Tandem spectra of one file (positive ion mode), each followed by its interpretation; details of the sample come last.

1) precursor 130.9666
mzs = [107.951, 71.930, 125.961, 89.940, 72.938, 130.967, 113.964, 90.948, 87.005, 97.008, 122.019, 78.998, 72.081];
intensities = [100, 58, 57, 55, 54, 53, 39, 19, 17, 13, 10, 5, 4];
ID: Probably not a sample metabolite as such: iron adduct ion, FeC2H5NO2+. Estimated probability 0.97. Observed at 0.1 min.

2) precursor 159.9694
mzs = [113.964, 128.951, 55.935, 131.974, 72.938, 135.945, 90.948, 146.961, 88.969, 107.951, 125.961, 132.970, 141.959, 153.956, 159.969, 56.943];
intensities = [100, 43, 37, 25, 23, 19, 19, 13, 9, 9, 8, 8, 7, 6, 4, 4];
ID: Likely inorganic or metal-containing ion. Estimated probability 0.80. Observed at 0.1 min.

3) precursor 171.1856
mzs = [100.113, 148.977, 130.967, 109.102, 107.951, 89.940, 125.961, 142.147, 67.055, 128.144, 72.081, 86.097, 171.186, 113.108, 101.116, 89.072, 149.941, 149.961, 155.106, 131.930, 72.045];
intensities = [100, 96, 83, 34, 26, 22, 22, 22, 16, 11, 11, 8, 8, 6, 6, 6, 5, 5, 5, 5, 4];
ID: The ion is C10H23N2+. A better scan would help confirm this. Some main peaks are unassigned, so the spectrum may be mixed. Observed at 0.1 min.

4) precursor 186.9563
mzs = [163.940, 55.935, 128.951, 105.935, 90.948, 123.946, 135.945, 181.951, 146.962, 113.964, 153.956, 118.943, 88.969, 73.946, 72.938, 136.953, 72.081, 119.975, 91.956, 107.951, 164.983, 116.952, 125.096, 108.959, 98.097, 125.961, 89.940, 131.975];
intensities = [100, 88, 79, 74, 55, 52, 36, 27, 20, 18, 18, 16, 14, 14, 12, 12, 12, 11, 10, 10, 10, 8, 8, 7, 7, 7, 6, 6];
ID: Likely inorganic or metal-containing ion. Estimated probability 0.80. Observed at 0.1 min.

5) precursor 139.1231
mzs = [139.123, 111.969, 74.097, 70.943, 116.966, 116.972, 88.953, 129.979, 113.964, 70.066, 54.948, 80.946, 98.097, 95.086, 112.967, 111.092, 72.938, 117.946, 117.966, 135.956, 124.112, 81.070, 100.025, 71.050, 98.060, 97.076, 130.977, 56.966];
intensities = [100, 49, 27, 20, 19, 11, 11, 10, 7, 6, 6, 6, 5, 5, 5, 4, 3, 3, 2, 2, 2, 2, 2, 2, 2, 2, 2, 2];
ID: Best ion formula, uncertain: C8H15N2+. Another ion of the same compound would help confirm this. Observed at 0.1 min.

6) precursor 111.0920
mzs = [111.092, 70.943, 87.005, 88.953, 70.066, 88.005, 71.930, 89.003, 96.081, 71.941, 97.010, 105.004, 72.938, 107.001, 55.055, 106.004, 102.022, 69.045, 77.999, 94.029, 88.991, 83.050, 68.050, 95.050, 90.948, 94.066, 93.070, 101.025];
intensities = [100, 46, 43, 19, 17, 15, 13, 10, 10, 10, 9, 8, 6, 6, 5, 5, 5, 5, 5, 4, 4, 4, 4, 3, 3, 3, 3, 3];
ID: Best ion formula, uncertain: C6H11N2+. A better scan would help confirm this. Some main peaks are unassigned, so the spectrum may be mixed. Observed at 0.1 min.

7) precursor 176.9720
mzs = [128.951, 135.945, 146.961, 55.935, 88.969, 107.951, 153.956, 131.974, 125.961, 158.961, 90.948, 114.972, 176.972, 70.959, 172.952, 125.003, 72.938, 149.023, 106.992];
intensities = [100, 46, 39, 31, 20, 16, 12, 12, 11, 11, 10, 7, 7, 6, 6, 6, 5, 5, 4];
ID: Likely inorganic or metal-containing ion. Estimated probability 0.80. Observed at 0.1 min.

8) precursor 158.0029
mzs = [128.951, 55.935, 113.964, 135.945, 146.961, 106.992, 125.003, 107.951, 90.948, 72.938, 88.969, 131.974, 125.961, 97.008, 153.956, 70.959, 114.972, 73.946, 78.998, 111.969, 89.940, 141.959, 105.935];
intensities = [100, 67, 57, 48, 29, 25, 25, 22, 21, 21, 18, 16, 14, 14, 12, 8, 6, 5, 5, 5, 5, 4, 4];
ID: Likely inorganic or metal-containing ion. Estimated probability 0.80. Observed at 0.1 min.

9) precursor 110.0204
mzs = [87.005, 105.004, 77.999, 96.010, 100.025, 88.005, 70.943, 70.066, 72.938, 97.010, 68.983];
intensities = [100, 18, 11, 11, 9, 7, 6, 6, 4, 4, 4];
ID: Probably not a sample metabolite as such: magnesium adduct ion, MgC2H4N3O+. Estimated probability 0.91. Observed at 0.1 min.

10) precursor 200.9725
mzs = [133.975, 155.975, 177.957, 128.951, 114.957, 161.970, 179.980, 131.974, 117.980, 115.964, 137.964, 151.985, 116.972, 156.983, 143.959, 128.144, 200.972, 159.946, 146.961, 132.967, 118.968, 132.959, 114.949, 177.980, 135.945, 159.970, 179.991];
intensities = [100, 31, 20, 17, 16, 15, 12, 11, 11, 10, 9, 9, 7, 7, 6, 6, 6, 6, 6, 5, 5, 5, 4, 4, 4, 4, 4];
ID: Likely inorganic or metal-containing ion. Estimated probability 0.80. Observed at 0.2 min.

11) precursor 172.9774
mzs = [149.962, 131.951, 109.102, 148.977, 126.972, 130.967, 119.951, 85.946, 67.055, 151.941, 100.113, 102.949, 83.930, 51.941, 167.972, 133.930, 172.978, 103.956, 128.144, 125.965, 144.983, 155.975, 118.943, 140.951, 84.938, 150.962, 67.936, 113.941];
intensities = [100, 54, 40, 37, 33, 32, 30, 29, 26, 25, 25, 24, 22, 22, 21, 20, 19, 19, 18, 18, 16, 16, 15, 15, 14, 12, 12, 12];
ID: Likely inorganic or metal-containing ion. Estimated probability 0.80. Observed at 0.2 min.

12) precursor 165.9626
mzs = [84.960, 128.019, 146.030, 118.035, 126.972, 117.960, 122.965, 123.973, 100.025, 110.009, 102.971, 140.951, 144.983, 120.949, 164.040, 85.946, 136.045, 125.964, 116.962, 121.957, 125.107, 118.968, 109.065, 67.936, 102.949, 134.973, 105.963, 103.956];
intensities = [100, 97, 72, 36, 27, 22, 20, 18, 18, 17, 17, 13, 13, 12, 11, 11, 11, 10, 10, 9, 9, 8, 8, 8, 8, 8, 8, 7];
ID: Precursor loses CH4S to 117.960. Observed at 0.2 min.

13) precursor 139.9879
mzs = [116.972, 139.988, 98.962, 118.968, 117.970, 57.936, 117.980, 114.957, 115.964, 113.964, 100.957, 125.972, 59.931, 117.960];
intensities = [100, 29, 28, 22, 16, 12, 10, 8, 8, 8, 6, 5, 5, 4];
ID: Likely inorganic or metal-containing ion. Estimated probability 0.80. Observed at 0.2 min.

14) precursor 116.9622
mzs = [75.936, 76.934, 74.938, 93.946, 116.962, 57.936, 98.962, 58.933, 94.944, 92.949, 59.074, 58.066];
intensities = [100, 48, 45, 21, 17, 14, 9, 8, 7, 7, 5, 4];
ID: Likely inorganic or metal-containing ion. Estimated probability 0.80. Observed at 0.2 min.

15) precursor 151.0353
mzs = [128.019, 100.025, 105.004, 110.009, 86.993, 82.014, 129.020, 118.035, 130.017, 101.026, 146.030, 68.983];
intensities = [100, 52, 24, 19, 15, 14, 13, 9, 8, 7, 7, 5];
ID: Probably not a sample metabolite as such: magnesium adduct ion, MgC5H7N2O2+. Estimated probability 0.79. Observed at 0.2 min.

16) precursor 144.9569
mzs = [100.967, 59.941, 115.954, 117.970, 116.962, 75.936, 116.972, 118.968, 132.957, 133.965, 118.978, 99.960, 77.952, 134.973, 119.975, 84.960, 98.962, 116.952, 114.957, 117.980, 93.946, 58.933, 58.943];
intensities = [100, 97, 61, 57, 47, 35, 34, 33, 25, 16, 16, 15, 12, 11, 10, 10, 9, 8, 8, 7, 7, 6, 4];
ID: Likely inorganic or metal-containing ion. Estimated probability 0.80. Observed at 0.2 min.

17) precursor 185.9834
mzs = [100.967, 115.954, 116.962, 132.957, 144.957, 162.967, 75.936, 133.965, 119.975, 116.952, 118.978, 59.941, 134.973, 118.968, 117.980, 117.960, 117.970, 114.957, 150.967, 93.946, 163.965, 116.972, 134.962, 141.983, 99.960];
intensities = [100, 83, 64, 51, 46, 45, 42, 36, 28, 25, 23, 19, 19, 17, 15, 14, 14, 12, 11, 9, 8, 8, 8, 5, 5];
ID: Likely inorganic or metal-containing ion. Estimated probability 0.80. Observed at 0.2 min.

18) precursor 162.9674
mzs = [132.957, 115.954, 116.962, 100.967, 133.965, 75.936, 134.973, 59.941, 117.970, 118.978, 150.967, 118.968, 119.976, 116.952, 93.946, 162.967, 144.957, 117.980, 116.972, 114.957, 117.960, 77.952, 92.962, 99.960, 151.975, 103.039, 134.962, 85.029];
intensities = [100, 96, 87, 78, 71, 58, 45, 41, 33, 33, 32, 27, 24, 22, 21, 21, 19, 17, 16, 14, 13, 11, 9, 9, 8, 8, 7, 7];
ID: Likely inorganic or metal-containing ion. Estimated probability 0.80. Observed at 0.2 min.

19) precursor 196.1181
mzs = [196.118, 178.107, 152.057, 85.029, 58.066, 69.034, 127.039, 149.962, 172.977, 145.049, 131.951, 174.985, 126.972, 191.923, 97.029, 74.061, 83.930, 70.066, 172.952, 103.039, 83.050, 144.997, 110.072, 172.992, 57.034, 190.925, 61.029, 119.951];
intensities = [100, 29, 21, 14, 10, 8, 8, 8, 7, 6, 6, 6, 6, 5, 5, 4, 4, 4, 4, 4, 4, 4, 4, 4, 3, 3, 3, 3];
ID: Ion C7H18NO5+, likely [M+H]+ of C7H17NO5; structure open. Observed at 0.2 min.

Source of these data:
Mass spectrometer: Q Exactive
Study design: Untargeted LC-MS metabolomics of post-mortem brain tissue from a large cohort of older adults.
Run type: blank
Study: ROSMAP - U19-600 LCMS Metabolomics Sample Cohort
